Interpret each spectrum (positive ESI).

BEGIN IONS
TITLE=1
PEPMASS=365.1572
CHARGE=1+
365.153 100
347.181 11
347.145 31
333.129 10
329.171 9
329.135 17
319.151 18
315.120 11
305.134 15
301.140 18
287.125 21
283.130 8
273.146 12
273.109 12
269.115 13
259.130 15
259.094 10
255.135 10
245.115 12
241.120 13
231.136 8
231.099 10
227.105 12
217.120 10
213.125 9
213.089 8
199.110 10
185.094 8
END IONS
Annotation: Neutral losses: 2 H2O to 329.135, CH2O2 to 319.151, CH2O2 + H2O to 301.140, C6H12O6 to 185.094. tR 313 s.

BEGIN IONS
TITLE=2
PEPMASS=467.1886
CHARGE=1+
467.186 100 C23H31O10+ precursor
449.214 11
449.177 35 C23H29O9+
435.162 25 C22H27O9+
435.125 14
431.203 16
431.167 19 C23H27O8+
421.183 16 C22H29O8+
417.151 28 C22H25O8+
407.166 12 C21H27O8+
403.172 17 C22H27O7+
403.138 13
399.141 14 C22H23O7+
389.156 28 C21H25O7+
385.162 11 C22H25O6+
375.139 16 C20H23O7+
371.145 26 C21H23O6+
357.130 19 C20H21O6+
343.151 19 C20H23O5+
329.135 20 C19H21O5+
325.141 14 C20H21O4+
311.125 15
297.109 11
283.131 11 C18H19O3+
265.071 13
223.061 32
161.043 12 C6H9O5+
143.033 23 C6H7O4+
END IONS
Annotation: C23H31O10+; most likely C23H30O10 as [M+H]+. No structure assigned. Confidence 0.85. tR 348 s.

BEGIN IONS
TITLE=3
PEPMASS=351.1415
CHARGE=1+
351.140 100 C18H23O7+ precursor
333.165 37
333.130 36 C18H21O6+
319.115 17 C17H19O6+
315.156 21
315.120 17 C18H19O5+
305.171 15
305.135 32 C17H21O5+
301.104 15 C17H17O5+
291.133 18
291.119 19 C16H19O5+
287.162 24
287.125 21 C17H19O4+
273.146 18 C17H21O3+
273.108 33
259.130 24 C16H19O3+
245.115 30 C15H17O3+
241.120 15 C16H17O2+
231.136 15 C15H19O2+
231.100 21 C14H15O3+
227.105 22 C15H15O2+
217.120 18 C14H17O2+
213.089 19 C14H13O2+
203.105 19 C13H15O2+
199.110 17 C14H15O+
187.110 15 C13H15O+
185.094 17 C13H13O+
171.115 15 C13H15+
END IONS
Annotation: C18H23O7+; most likely C18H22O7 as [M+H]+. No structure assigned. Confidence 0.90. tR 307 s.

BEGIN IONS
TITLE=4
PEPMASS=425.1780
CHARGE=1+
425.177 100 C21H29O9+ precursor
407.168 44
407.132 18
393.149 26
389.158 33
379.172 20 C20H27O7+
375.141 35 C20H23O7+
365.151 27
365.121 20 C18H21O8+
361.161 31 C20H25O6+
357.130 21 C20H21O6+
347.146 41 C19H23O6+
347.110 22 C18H19O7+
343.151 21 C20H23O5+
333.130 23 C18H21O6+
329.136 40 C19H21O5+
319.114 17 C17H19O6+
315.120 29 C18H19O5+
301.141 32 C18H21O4+
301.104 21
297.109 17 C18H17O4+
287.125 27 C17H19O4+
283.131 21 C18H19O3+
273.109 19 C16H17O4+
269.115 24
259.130 18 C16H19O3+
241.120 16 C16H17O2+
227.105 20 C15H15O2+
END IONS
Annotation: C21H29O9+; most likely C21H28O9 as [M+H]+. No structure assigned. Confidence 0.88. tR 320 s.

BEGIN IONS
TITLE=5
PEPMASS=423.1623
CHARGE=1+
423.160 100 C21H27O9+ precursor
405.188 19
405.151 24 C21H25O8+
391.136 17 C20H23O8+
387.178 13
387.141 10 C21H23O7+
377.156 13 C20H25O7+
373.162 9
373.126 16 C20H21O7+
363.140 13 C19H23O7+
359.182 10
359.145 13 C20H23O6+
345.166 10 C20H25O5+
345.130 20 C19H21O6+
341.135 9 C20H21O5+
331.150 11 C19H23O5+
331.114 11 C18H19O6+
327.156 10 C20H23O4+
327.120 12 C19H19O5+
317.135 11 C18H21O5+
313.141 10 C19H21O4+
313.105 9 C18H17O5+
303.120 9 C17H19O5+
299.125 14 C18H19O4+
285.109 12 C17H17O4+
271.130 9 C17H19O3+
257.115 10 C16H17O3+
175.006 12 C2H7O9+
END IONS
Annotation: C21H27O9+; most likely C21H26O9 as [M+H]+. No structure assigned. Confidence 0.85. tR 324 s.

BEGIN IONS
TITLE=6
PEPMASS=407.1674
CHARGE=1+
407.165 100 C21H27O8+ precursor
389.193 14
389.156 25 C21H25O7+
375.138 13
371.181 8
371.146 12 C21H23O6+
361.161 13 C20H25O6+
357.130 14 C20H21O6+
347.145 13 C19H23O6+
343.187 7
343.150 12 C20H23O5+
329.171 7 C20H25O4+
329.135 17 C19H21O5+
325.141 7 C20H21O4+
315.156 7 C19H23O4+
315.119 8
311.125 13 C19H19O4+
301.141 12 C18H21O4+
297.146 7 C19H21O3+
297.109 8 C18H17O4+
287.125 9 C17H19O4+
283.130 10 C18H19O3+
269.151 8 C18H21O2+
269.115 11 C17H17O3+
255.136 7 C17H19O2+
255.100 7 C16H15O3+
241.120 9 C16H17O2+
227.105 8 C15H15O2+
END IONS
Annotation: C21H27O8+; most likely C21H26O8 as [M+H]+. No structure assigned. Confidence 0.88. tR 338 s.

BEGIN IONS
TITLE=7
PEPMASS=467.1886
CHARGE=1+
467.186 100 C23H31O10+ precursor
449.178 37 C23H29O9+
449.141 18
435.165 18
431.203 13
431.167 26 C23H27O8+
421.183 12 C22H29O8+
421.147 13
417.152 26 C22H25O8+
407.167 12 C21H27O8+
403.172 20 C22H27O7+
403.137 14
399.141 18 C22H23O7+
389.157 28 C21H25O7+
389.120 18 C20H21O8+
385.162 15 C22H25O6+
375.140 14 C20H23O7+
371.146 29 C21H23O6+
357.129 18 C20H21O6+
353.135 15 C21H21O5+
343.150 20 C20H23O5+
343.114 12
329.135 15 C19H21O5+
325.140 16 C20H21O4+
315.156 11 C19H23O4+
315.119 11 C18H19O5+
311.125 13
297.110 11
END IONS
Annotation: C23H31O10+; most likely C23H30O10 as [M+H]+. No structure assigned. Confidence 0.71. tR 307 s.

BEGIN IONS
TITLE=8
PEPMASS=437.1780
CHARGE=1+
437.176 100 C22H29O9+ precursor
419.203 12
419.167 33 C22H27O8+
419.131 13
405.153 17
405.115 9
401.193 9
401.156 14 C22H25O7+
391.172 16 C21H27O7+
391.137 8
387.141 17 C21H23O7+
377.155 12 C20H25O7+
373.161 19 C21H25O6+
359.146 22 C20H23O6+
355.152 11 C21H23O5+
345.166 9 C20H25O5+
345.130 12 C19H21O6+
341.136 18 C20H21O5+
331.151 11 C19H23O5+
331.115 9 C18H19O6+
327.156 10 C20H23O4+
327.120 10 C19H19O5+
313.141 14 C19H21O4+
299.125 12 C18H19O4+
295.130 9 C19H19O3+
285.146 9 C18H21O3+
285.109 9 C17H17O4+
281.115 10
END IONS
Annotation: C22H29O9+; most likely C22H28O9 as [M+H]+. No structure assigned. Confidence 0.90. tR 318 s.

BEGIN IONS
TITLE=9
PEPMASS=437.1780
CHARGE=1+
437.176 100 C22H29O9+ precursor
419.204 12
419.168 35
419.131 18
405.154 16
405.112 10
401.156 23 C22H25O7+
391.172 16 C21H27O7+
391.136 12 C20H23O8+
387.141 19 C21H23O7+
377.157 12
377.118 10
373.161 21 C21H25O6+
369.130 10 C21H21O6+
359.145 22 C20H23O6+
359.109 11 C19H19O7+
355.151 13 C21H23O5+
345.166 10 C20H25O5+
345.129 11 C19H21O6+
341.135 18 C20H21O5+
331.150 11 C19H23O5+
327.156 12 C20H23O4+
327.120 14 C19H19O5+
323.125 10 C20H19O4+
313.141 16 C19H21O4+
299.125 15 C18H19O4+
295.131 11 C19H19O3+
285.110 10 C17H17O4+
END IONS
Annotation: C22H29O9+; most likely C22H28O9 as [M+H]+. No structure assigned. Confidence 0.90. tR 306 s.

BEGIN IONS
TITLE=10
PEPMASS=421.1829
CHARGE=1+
421.181 100 C22H29O8+ precursor
403.208 9
403.172 36 C22H27O7+
403.136 13
389.157 17
389.120 12
385.162 17 C22H25O6+
375.177 15 C21H27O6+
375.140 8 C20H23O7+
371.145 16 C21H23O6+
361.161 15 C20H25O6+
361.124 10 C19H21O7+
357.166 17 C21H25O5+
343.150 19 C20H23O5+
343.115 11 C19H19O6+
339.157 9 C21H23O4+
329.171 9 C20H25O4+
329.135 9 C19H21O5+
325.140 14 C20H21O4+
315.156 11 C19H23O4+
315.120 8 C18H19O5+
311.125 10 C19H19O4+
297.146 13 C19H21O3+
283.130 13 C18H19O3+
269.151 9 C18H21O2+
269.115 9 C17H17O3+
255.136 9 C17H19O2+
241.120 9 C16H17O2+
END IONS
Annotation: C22H29O8+; most likely C22H28O8 as [M+H]+. No structure assigned. Confidence 0.89. tR 339 s.

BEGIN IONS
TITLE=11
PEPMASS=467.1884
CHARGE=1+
467.186 100 C23H31O10+ precursor
449.213 13
449.177 37 C23H29O9+
449.141 11
435.162 24 C22H27O9+
435.125 14
431.203 15
431.167 22 C23H27O8+
421.183 13 C22H29O8+
417.151 23 C22H25O8+
407.167 14 C21H27O8+
403.173 14 C22H27O7+
399.141 13 C22H23O7+
389.156 30 C21H25O7+
389.121 11 C20H21O8+
385.161 11 C22H25O6+
375.139 12
371.182 12 C22H27O5+
371.146 26 C21H23O6+
357.130 19 C20H21O6+
343.151 16 C20H23O5+
339.120 12 C20H19O5+
329.135 16 C19H21O5+
325.141 12 C20H21O4+
315.120 12 C18H19O5+
311.125 14
297.147 12 C19H21O3+
283.130 12 C18H19O3+
END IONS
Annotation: C23H31O10+; most likely C23H30O10 as [M+H]+. No structure assigned. Confidence 0.86. tR 341 s.

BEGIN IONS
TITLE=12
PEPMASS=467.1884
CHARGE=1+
467.187 100 C23H31O10+ precursor
449.214 14
449.178 35 C23H29O9+
449.140 13
435.165 23
431.203 16
431.167 25 C23H27O8+
421.183 14 C22H29O8+
417.151 29 C22H25O8+
407.167 13 C21H27O8+
403.172 25 C22H27O7+
401.012 15
399.141 13 C22H23O7+
389.157 28 C21H25O7+
389.120 17 C20H21O8+
385.162 15 C22H25O6+
383.001 12
375.139 16 C20H23O7+
371.146 22 C21H23O6+
357.129 21 C20H21O6+
343.151 20 C20H23O5+
329.135 18 C19H21O5+
325.141 12 C20H21O4+
311.125 16
301.140 12 C18H21O4+
283.131 14 C18H19O3+
218.955 30
141.053 23 C7H9O3+
END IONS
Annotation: C23H31O10+; most likely C23H30O10 as [M+H]+. No structure assigned. Confidence 0.85. tR 331 s.

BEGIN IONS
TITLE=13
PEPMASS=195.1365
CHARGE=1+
195.136 75 C12H19O2+ precursor
177.126 63 C12H17O+
177.089 13
167.105 8 C10H15O2+
165.068 3
163.110 5 C11H15O+
163.074 9
163.037 3
159.115 34 C12H15+
153.126 3
153.090 13 C9H13O2+
153.053 5
149.131 25 C11H17+
149.095 19 C10H13O+
145.100 4
139.110 6 C9H15O+
139.074 3
138.065 100
137.095 32 C9H13O+
135.116 93 C10H15+
135.079 43 C9H11O+
135.043 6
133.100 28 C10H13+
131.084 10 C10H11+
125.095 4 C8H13O+
123.079 9 C8H11O+
121.100 25 C9H13+
121.064 41 C8H9O+
END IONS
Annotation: Ion formula C12H19O2+; adduct and structure open. Confidence 1.00. tR 343 s.

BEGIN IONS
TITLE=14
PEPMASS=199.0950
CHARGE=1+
181.121 6
167.069 44 C9H11O3+
163.110 12
149.058 4
145.100 4
139.074 100 C8H11O2+
135.116 5
121.100 4 C9H13+
121.064 7 C8H9O+
END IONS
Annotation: C10H15O4+; most likely C10H14O4 as [M+H]+. No structure assigned. Confidence 0.86. tR 321 s.

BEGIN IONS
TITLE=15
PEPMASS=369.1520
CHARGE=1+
369.149 100 C18H25O8+ precursor
351.140 78 C18H23O7+
337.124 54
333.166 38
333.130 54 C18H21O6+
325.246 84
323.145 42
319.114 68 C17H19O6+
309.128 46
305.135 63 C17H21O5+
301.104 33 C17H17O5+
291.120 93 C16H19O5+
287.126 31 C17H19O4+
277.141 36 C16H21O4+
277.104 49 C15H17O5+
273.110 74 C16H17O4+
263.125 54 C15H19O4+
259.130 39 C16H19O3+
259.094 48 C15H15O4+
249.110 39 C14H17O4+
245.115 72 C15H17O3+
231.100 67 C14H15O3+
217.120 44 C14H17O2+
217.084 45 C13H13O3+
213.089 35
203.105 42 C13H15O2+
189.089 34 C12H13O2+
177.089 31 C11H13O2+
END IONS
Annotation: C18H25O8+; most likely C18H24O8 as [M+H]+. No structure assigned. Confidence 0.88. tR 304 s.

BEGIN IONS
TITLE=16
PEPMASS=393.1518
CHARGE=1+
393.149 100 C20H25O8+ precursor
375.177 19
375.140 30 C20H23O7+
361.125 13 C19H21O7+
357.167 16
357.130 12 C20H21O6+
347.181 9
347.145 17 C19H23O6+
343.115 13 C19H19O6+
333.128 14
329.171 14
329.135 20 C19H21O5+
315.155 12 C19H23O4+
315.120 20 C18H19O5+
301.141 14 C18H21O4+
297.146 12 C19H21O3+
297.109 13 C18H17O4+
287.125 17 C17H19O4+
283.131 11 C18H19O3+
273.109 10 C16H17O4+
269.151 10 C18H21O2+
269.115 14 C17H17O3+
255.136 10 C17H19O2+
255.099 12 C16H15O3+
241.120 14 C16H17O2+
229.120 9 C15H17O2+
227.104 13 C15H15O2+
143.117 56
END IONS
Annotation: C20H25O8+; most likely C20H24O8 as [M+H]+. No structure assigned. Confidence 0.83. tR 301 s.

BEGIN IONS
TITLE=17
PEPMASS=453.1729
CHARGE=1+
453.170 100 C22H29O10+ precursor
435.198 18
435.162 36 C22H27O9+
421.147 21
417.187 17
417.151 24 C22H25O8+
407.167 17 C21H27O8+
403.136 27 C21H23O8+
393.151 16 C20H25O8+
389.192 13
389.156 24 C21H25O7+
389.121 11 C20H21O8+
375.178 11 C21H27O6+
375.140 26 C20H23O7+
371.181 12
371.145 15 C21H23O6+
361.123 15
357.167 15 C21H25O5+
357.130 27 C20H21O6+
347.146 15 C19H23O6+
343.151 14 C20H23O5+
343.115 18 C19H19O6+
329.135 22 C19H21O5+
315.120 19 C18H19O5+
311.125 13 C19H19O4+
297.110 13
287.125 13 C17H19O4+
283.131 11 C18H19O3+
END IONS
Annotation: C22H29O10+; most likely C22H28O10 as [M+H]+. No structure assigned. Confidence 0.84. tR 314 s.

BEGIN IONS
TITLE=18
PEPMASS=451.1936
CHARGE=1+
451.191 100 C23H31O9+ precursor
433.218 10
433.183 34 C23H29O8+
433.146 17
419.168 19
419.130 17
415.208 10
415.172 21 C23H27O7+
405.187 12 C22H29O7+
405.153 11
401.157 22 C22H25O7+
401.120 12
391.171 12 C21H27O7+
391.135 10 C20H23O8+
387.177 16 C22H27O6+
383.146 12 C22H23O6+
373.161 23 C21H25O6+
373.124 12 C20H21O7+
369.166 10 C22H25O5+
359.145 11 C20H23O6+
355.151 17 C21H23O5+
345.166 12 C20H25O5+
341.136 14 C20H21O5+
331.151 11 C19H23O5+
327.156 16 C20H23O4+
327.120 11
313.141 15 C19H21O4+
299.125 13 C18H19O4+
END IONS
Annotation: C23H31O9+; most likely C23H30O9 as [M+H]+. No structure assigned. Confidence 0.87. tR 343 s.

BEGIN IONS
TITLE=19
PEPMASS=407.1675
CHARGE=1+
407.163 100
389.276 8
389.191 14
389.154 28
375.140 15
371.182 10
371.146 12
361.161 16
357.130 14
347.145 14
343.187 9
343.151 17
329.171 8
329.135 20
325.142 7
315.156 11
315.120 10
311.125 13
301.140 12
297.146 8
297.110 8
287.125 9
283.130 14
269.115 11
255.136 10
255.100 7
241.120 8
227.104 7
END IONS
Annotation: Neutral losses: 2 H2O to 371.146, CH2O2 to 361.161, C2H4O2 to 347.145, CH2O2 + H2O to 343.151. tR 332 s.

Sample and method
Listed for the study as a whole: Synechococcus, environmental samples
MS platform: Orbitrap Fusion
Preparation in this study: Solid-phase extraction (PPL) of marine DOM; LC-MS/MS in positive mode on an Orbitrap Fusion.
Method: positive mode MS2, Orbitrap Fusion
Material: algal extract diluted in marine DOM
Study: DOM Interlab-LCMS 2021 - lab20
Repository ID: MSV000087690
